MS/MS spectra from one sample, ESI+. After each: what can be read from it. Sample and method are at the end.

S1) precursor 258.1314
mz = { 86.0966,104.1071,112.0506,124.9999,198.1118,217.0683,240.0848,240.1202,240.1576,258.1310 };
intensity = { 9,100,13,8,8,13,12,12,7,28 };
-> Losses from the precursor: H2O to 240.1202. By mass alone: 112.0506 C4H6N3O+, 104.1071 C5H14NO+, 86.0966 C5H12N+. Commonly read as 104.1071 (choline), though other structures fit. No confident formula. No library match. It comes off at 0.8 min.

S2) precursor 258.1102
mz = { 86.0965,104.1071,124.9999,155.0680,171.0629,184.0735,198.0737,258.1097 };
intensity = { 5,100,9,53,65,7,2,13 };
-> The ion is C8H21NO6P+. It comes off at 0.8 min.

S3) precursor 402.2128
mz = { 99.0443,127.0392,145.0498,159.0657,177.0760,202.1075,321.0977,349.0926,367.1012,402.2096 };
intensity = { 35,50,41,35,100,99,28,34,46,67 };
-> By mass alone: 159.0657 C7H11O4+, 145.0498 C6H9O4+, 127.0392 C6H7O3+, 99.0443 C5H7O2+. Formula candidates: C19H32NO8+ (score 0.21, explains 60%). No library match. It comes off at 3.4 min.

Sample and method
Source given for the study: environmental samples
Study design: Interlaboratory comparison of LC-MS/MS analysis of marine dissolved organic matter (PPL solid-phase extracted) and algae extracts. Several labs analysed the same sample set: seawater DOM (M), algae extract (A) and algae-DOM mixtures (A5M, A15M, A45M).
Method: laboratory 1
Material: algae extract 5% in marine DOM
Extract: PPL solid-phase extraction
Study: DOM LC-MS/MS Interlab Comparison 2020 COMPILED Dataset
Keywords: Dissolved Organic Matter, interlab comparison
